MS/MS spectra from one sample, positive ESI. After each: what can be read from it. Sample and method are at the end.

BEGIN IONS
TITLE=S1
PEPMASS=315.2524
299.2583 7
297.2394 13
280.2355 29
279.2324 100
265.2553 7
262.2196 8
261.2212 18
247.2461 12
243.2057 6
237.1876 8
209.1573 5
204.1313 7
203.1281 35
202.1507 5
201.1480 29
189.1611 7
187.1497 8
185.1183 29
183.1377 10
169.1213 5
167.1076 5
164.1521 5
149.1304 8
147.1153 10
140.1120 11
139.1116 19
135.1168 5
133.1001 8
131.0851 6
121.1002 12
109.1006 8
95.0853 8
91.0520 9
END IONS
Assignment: Tentatively the lipid FA 18:1;O2 (C18H34O4, [M+H]+). Elutes at 378 s.
Annotated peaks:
- 279.2324 C18H31O2+ (2 H2O lost)
- 261.2212 C18H29O+ (3 H2O lost)
- 203.1281 C10H19O4+
- 201.1480 C11H21O3+
- 183.1377 C11H19O2+
- 169.1213 C10H17O2+
- 139.1116 C9H15O+
- 135.1168 C10H15+
- 133.1001 C10H13+
- 131.0851 C10H11+
- 121.1002 C9H13+
- 109.1006 C8H13+
- 95.0853 C7H11+

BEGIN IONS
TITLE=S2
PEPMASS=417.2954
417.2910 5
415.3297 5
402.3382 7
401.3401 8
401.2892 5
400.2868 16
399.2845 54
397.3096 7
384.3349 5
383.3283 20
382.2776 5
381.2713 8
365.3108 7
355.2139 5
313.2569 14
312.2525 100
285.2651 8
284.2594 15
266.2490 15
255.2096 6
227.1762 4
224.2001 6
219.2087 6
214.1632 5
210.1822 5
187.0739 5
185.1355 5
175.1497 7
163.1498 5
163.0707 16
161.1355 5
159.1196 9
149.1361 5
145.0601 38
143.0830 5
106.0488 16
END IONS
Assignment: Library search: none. Candidate ion formulas, none certain: C21H41N2O6+ (score 0.74, explains 50%). If right, neutral C21H40N2O6, [M+H]+. Assuming C21H41N2O6+: main product ions: 399.2845 C21H39N2O5+, 312.2525 C18H34NO3+, 255.2096 C19H27+, 224.2001 C14H26NO+, 187.0739 C12H11O2+, 163.0707 C5H11N2O4+, 145.0601 C5H9N2O3+, 106.0488 C3H8NO3+. Neutral losses: H2O to 399.2845. Elutes at 383 s.

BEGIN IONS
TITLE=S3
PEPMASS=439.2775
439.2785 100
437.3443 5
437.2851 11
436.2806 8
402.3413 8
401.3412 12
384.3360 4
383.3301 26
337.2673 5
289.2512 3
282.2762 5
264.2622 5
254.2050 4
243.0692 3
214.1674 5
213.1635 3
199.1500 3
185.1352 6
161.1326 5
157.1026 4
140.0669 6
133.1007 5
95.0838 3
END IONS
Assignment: Composition C21H40N2NaO6+; not identified further. Another ion of the same compound would help confirm this. Elutes at 384 s.

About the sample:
Sample origin: Homo sapiens
Acquired on: maXis
Study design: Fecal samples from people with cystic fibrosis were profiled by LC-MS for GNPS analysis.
Clinical group: cystic fibrosis
Material: feces
Project: CF Fecal study
